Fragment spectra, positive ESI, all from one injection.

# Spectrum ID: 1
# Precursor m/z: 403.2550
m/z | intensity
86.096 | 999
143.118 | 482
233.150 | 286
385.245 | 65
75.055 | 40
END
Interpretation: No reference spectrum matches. Candidate ion formulas, none certain: C18H35N4O6+ 0.47. Low-mass fragments fit 86.096 C5H12N+. Observed at 4.6 min.

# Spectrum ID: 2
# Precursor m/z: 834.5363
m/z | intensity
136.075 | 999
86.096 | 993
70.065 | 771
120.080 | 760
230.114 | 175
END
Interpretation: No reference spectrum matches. No confident formula. Low-mass fragments fit 86.096 C5H12N+, 70.065 C4H8N+. Observed at 6.0 min.

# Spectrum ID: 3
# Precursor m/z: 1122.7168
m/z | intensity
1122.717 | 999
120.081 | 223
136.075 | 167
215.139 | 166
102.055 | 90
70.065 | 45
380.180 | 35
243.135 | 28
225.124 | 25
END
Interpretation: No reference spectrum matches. No confident formula. Low-mass fragments fit 120.081 C8H10N+, 102.055 C4H8NO2+, 70.065 C4H8N+. Observed at 6.5 min.

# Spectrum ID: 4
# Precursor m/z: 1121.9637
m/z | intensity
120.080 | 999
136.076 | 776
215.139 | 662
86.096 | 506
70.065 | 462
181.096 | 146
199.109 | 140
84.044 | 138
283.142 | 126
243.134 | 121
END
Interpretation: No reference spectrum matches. No confident formula. Low-mass fragments fit 86.096 C5H12N+, 84.044 C4H6NO+, 70.065 C4H8N+. Observed at 6.5 min.

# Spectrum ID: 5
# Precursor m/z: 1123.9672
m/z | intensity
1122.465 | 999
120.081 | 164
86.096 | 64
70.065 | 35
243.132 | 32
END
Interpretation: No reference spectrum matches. No confident formula. Low-mass fragments fit 120.081 C8H10N+, 86.096 C5H12N+. Observed at 6.5 min.

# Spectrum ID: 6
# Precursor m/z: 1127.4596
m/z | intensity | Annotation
120.081 | 999 | C8H10N+
215.139 | 730 | C10H19N2O3+
136.076 | 726 | C8H10NO+
86.096 | 409 | C5H12N+
380.183 | 235 | 
243.134 | 211 | C11H19N2O4+
70.065 | 197 | C4H8N+
1123.212 | 179 | 
1123.720 | 130 | 
END
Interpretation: Tentative composition C52H67N14O11S2+. Estimated probability 0.69. Observed at 6.6 min.
Structure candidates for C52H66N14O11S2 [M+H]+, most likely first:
NC(=O)CNC(=O)C(CCCN=C(N)N)NC(=O)C1CCCN1C(=O)C1CSSCCC(=O)NC(Cc2ccc(O)cc2)C(=O)NC(Cc2ccccc2)C(=O)NC(Cc2c[nH]c3ccccc23)C(=O)NC(CC(N)=O)C(=O)N1: 21%
something else: 79%

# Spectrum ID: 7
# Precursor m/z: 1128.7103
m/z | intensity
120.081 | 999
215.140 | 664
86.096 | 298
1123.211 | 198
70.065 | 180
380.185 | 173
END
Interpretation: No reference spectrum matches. No confident formula. Low-mass fragments fit 120.081 C8H10N+, 86.096 C5H12N+, 70.065 C4H8N+. Observed at 6.6 min.

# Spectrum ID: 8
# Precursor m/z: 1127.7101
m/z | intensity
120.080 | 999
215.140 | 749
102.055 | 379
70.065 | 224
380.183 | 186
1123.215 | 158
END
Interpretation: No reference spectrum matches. No confident formula. Low-mass fragments fit 120.080 C8H10N+, 102.055 C4H8NO2+, 70.065 C4H8N+. Observed at 6.7 min.

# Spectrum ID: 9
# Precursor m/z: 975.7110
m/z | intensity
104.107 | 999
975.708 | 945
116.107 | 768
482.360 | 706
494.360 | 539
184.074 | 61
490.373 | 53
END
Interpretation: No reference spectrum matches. No confident formula. Low-mass fragments fit 116.107 C6H14NO+, 104.107 C5H14NO+. Observed at 13.0 min.

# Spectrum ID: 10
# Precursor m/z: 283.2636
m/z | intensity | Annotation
88.075 | 999 | 
83.085 | 839 | C6H11+
97.101 | 833 | C7H13+ loss of C11H22O2
247.244 | 810 | 
95.086 | 783 | C7H11+ loss of C11H24O2
265.252 | 715 | C18H33O+ loss of H2O
81.070 | 643 | C6H9+
135.117 | 500 | C10H15+ loss of C8H20O2
69.070 | 489 | C5H9+
121.101 | 487 | C9H13+ loss of C9H22O2
149.133 | 483 | C11H17+ loss of C7H18O2
163.148 | 345 | 
125.097 | 314 | C8H13O+ loss of C10H22O
181.159 | 218 | C12H21O+ loss of C6H14O
END
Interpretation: C18H35O2+; most likely C18H34O2 as [M+H]+. No structure assigned. Class: Fatty Acyls. Estimated probability 0.85. Observed at 17.1 min.

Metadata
Sample origin: Montastraea cavernosa
Instrument: impact II
Preparation in this study: Syringe samples from corals extracted with solvent; LC-MS/MS on a Bruker impact II QTOF.
Material: coral syringe sample
Treatment: probiotic paste
Project: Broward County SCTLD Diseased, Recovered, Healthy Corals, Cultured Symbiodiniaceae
